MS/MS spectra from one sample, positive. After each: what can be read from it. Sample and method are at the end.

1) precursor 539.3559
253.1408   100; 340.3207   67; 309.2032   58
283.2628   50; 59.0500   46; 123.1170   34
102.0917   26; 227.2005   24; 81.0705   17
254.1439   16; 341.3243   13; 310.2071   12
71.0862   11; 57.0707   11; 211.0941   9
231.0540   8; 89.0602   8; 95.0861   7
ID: Small ions: 123.1170 C9H15+, 102.0917 C5H12NO+, 95.0861 C7H11+, 89.0602 C4H9O2+, 81.0705 C6H9+, 71.0862 C5H11+, 59.0500 C3H7O+, 57.0707 C4H9+. Retention time: 30.5 min.

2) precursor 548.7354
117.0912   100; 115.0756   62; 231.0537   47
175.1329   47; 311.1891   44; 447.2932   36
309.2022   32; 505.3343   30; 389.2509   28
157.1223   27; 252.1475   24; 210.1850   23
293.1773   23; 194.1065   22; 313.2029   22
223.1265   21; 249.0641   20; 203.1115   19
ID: Small ions: 117.0912 C6H13O2+, 115.0756 C6H11O2+. Retention time: 30.5 min.

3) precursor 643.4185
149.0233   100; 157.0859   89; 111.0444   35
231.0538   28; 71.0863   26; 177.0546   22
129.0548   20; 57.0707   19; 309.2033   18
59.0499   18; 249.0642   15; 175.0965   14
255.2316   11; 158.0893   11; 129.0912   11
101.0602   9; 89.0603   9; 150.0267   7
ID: Small ions: 129.0912 C7H13O2+, 129.0548 C6H9O3+, 111.0444 C6H7O2+, 101.0602 C5H9O2+, 89.0603 C4H9O2+, 71.0863 C5H11+, 59.0499 C3H7O+, 57.0707 C4H9+. Retention time: 30.5 min.

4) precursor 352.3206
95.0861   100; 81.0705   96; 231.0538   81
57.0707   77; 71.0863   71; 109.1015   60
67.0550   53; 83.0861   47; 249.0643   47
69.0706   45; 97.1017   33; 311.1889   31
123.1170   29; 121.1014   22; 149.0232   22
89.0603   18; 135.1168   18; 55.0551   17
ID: Small ions: 135.1168 C10H15+, 123.1170 C9H15+, 121.1014 C9H13+, 109.1015 C8H13+, 97.1017 C7H13+, 95.0861 C7H11+, 89.0603 C4H9O2+, 83.0861 C6H11+, 81.0705 C6H9+, 71.0863 C5H11+, 69.0706 C5H9+, 67.0550 C5H7+, 55.0551 C4H7+. Commonly read as 89.0603 (polyethylene glycol unit), though other structures fit. Retention time: 30.6 min.

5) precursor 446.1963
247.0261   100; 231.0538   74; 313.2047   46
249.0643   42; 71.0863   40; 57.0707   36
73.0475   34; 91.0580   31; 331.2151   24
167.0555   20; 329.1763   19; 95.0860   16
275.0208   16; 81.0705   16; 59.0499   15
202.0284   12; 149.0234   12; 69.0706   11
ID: Small ions: 95.0860 C7H11+, 81.0705 C6H9+, 71.0863 C5H11+, 69.0706 C5H9+, 59.0499 C3H7O+, 57.0707 C4H9+. Retention time: 30.5 min.

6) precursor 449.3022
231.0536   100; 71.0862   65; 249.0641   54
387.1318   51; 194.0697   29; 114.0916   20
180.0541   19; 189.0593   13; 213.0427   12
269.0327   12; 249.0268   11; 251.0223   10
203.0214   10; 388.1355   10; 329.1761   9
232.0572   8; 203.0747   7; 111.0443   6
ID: Small ions: 114.0916 C6H12NO+, 111.0443 C6H7O2+, 71.0862 C5H11+. Retention time: 30.5 min.

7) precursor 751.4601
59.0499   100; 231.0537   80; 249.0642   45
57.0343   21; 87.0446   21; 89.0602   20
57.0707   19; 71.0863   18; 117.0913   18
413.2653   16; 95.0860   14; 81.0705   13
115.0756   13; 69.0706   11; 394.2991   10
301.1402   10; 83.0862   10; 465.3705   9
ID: Small ions: 117.0913 C6H13O2+, 115.0756 C6H11O2+, 95.0860 C7H11+, 89.0602 C4H9O2+, 87.0446 C4H7O2+, 83.0862 C6H11+, 81.0705 C6H9+, 71.0863 C5H11+, 69.0706 C5H9+, 59.0499 C3H7O+, 57.0707 C4H9+, 57.0343 C3H5O+. Commonly read as 89.0602 (polyethylene glycol unit), though other structures fit. Retention time: 30.6 min.

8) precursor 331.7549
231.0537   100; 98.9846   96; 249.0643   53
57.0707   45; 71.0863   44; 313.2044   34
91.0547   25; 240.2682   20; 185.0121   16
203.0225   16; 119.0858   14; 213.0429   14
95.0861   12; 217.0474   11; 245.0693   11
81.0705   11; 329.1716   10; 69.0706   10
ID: Small ions: 119.0858 C9H11+, 95.0861 C7H11+, 91.0547 C7H7+, 81.0705 C6H9+, 71.0863 C5H11+, 69.0706 C5H9+, 57.0707 C4H9+. Commonly read as 91.0547 (benzyl or tropylium), though other structures fit. Retention time: 30.6 min.

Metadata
Source: Theonella swinhoei
Instrument: Q Exactive
Study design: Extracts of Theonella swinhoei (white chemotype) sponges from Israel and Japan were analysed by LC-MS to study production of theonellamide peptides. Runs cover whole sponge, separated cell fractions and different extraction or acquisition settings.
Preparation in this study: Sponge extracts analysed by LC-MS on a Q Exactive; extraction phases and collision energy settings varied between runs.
Dataset: Theonella swinhoei (white chemotype)
